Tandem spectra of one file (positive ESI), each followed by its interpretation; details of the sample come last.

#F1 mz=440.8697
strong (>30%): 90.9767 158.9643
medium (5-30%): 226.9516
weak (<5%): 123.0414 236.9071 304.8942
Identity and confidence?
Likely inorganic or metal-containing ion. tR 467 s.

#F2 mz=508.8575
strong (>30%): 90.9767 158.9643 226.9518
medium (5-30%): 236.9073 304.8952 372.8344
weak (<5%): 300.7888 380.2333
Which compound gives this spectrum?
Likely inorganic or metal-containing ion. tR 467 s.

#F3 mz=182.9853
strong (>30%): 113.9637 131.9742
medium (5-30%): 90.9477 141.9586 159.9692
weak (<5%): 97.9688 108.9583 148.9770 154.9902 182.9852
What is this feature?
Likely inorganic or metal-containing ion. tR 467 s.

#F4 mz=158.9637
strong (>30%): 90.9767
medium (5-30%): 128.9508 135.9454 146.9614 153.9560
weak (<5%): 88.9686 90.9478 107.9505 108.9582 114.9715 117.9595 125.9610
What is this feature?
Likely inorganic or metal-containing ion. tR 467 s.

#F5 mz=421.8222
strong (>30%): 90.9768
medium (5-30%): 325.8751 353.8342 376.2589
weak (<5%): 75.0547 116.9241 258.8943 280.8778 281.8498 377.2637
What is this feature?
Likely inorganic or metal-containing ion. tR 469 s.

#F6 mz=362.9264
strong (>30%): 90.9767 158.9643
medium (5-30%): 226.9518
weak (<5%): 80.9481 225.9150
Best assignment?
Probably not a sample metabolite as such: salt cluster ion, C5H5O10Na6+. tR 469 s.

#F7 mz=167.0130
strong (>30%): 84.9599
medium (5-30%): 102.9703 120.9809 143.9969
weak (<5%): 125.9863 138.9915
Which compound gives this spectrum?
Likely inorganic or metal-containing ion. tR 469 s.

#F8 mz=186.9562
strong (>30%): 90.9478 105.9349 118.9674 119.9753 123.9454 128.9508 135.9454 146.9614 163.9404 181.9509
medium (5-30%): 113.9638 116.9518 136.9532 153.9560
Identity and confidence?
Likely inorganic or metal-containing ion. tR 470 s.

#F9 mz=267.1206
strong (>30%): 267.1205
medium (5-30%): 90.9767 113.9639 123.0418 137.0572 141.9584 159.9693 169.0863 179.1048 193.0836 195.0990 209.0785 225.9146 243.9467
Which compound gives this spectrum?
Tentative composition C12H20NaO5+. A better scan would help confirm this. tR 470 s.

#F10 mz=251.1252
strong (>30%): 193.0836 [C9H14NaO3+ loss of C3H6O] 251.1254 [C12H20NaO4+ (precursor)]
medium (5-30%): 204.9575
weak (<5%): 84.9596 90.9768 123.0416 [C5H8NaO2+ loss of C7H12O2] 123.0804 168.9200 179.0677 [C8H12NaO3+ loss of C4H8O] 222.9678 226.9233 227.9249 228.2742 233.1160
Identity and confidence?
Tentative composition C12H20NaO4+. tR 471 s.

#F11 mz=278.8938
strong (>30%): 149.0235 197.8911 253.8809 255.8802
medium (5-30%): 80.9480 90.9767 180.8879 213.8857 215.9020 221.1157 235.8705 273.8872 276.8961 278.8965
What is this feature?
Likely inorganic or metal-containing ion. tR 472 s.

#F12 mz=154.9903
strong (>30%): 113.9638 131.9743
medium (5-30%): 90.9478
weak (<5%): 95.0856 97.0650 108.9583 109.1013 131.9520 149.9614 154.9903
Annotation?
Likely inorganic or metal-containing ion. tR 473 s.

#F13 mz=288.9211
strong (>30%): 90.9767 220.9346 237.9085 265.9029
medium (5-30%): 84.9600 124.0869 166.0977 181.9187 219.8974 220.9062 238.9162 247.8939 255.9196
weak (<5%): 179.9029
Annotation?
Likely inorganic or metal-containing ion. tR 473 s.

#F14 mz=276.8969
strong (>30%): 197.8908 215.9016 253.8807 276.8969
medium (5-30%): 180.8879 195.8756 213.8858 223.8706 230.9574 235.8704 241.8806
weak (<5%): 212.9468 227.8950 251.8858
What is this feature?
Likely inorganic or metal-containing ion. tR 474 s.

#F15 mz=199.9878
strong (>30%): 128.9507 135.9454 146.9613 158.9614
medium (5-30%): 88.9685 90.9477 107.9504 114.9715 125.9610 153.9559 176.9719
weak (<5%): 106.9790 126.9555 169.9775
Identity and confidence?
Likely inorganic or metal-containing ion. tR 474 s.

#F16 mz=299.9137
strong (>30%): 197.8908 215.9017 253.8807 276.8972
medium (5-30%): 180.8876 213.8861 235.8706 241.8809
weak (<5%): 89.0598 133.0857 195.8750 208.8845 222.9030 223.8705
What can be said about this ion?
Likely inorganic or metal-containing ion. tR 475 s.

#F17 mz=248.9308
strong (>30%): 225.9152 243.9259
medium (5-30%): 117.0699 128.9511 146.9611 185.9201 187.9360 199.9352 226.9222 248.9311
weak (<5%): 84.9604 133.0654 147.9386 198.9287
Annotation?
Likely inorganic or metal-containing ion. tR 478 s.

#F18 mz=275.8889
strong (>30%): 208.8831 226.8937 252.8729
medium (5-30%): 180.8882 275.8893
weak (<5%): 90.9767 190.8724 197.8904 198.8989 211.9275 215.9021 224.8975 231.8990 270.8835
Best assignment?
Likely inorganic or metal-containing ion. tR 480 s.

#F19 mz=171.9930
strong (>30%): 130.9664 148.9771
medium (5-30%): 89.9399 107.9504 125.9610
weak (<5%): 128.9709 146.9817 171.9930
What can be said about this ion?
Likely inorganic or metal-containing ion. tR 482 s.

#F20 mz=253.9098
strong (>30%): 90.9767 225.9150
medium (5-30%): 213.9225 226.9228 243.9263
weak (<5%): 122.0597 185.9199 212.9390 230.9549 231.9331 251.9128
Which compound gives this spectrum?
Likely inorganic or metal-containing ion. tR 484 s.

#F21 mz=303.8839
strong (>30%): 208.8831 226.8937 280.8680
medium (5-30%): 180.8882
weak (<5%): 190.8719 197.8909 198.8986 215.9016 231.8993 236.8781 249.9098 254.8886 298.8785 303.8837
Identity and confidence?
Likely inorganic or metal-containing ion. tR 487 s.

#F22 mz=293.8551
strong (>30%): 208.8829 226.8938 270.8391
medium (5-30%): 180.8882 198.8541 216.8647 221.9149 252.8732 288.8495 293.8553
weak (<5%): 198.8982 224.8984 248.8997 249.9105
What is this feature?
Likely inorganic or metal-containing ion. tR 488 s.

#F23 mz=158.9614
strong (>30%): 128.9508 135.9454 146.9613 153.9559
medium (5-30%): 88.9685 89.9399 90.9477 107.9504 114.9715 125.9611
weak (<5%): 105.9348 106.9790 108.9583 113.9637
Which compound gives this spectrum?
Likely inorganic or metal-containing ion. tR 491 s.

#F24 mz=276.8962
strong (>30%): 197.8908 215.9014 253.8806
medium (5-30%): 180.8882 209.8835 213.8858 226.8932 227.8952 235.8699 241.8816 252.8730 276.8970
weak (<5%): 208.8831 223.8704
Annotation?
Likely inorganic or metal-containing ion. tR 496 s.

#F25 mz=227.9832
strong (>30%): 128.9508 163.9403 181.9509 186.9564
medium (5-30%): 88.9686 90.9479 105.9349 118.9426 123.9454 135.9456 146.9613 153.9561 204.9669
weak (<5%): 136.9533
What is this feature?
Likely inorganic or metal-containing ion. tR 496 s.

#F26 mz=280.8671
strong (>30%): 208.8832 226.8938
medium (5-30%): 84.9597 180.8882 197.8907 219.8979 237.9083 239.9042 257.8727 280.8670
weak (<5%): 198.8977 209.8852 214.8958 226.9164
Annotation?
Likely inorganic or metal-containing ion. tR 502 s.

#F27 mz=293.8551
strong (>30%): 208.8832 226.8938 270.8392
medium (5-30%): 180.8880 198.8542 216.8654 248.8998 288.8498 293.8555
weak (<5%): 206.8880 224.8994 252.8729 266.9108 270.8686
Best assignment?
Likely inorganic or metal-containing ion. tR 509 s.

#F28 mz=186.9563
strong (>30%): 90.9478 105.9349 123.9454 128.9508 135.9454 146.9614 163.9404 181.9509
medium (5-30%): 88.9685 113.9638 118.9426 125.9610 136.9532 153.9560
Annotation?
Likely inorganic or metal-containing ion. tR 512 s.

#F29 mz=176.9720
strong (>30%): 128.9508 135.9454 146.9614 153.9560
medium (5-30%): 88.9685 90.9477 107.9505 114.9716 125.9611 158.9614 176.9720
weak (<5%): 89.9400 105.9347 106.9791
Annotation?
Likely inorganic or metal-containing ion. tR 515 s.

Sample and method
Species: Marinobacter
Acquired on: Q Exactive
Study design: Small molecules were examined in the inhibitory zone of Marinobacter cultures. Cultures appear to be grown with and without 3 mM iron, with A and B series replicates, and compared by LC-MS/MS.
Preparation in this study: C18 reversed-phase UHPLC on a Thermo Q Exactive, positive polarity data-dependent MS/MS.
Treatment: iron 3 mM
Title: Bacterial inhibitory zone exp 20190118
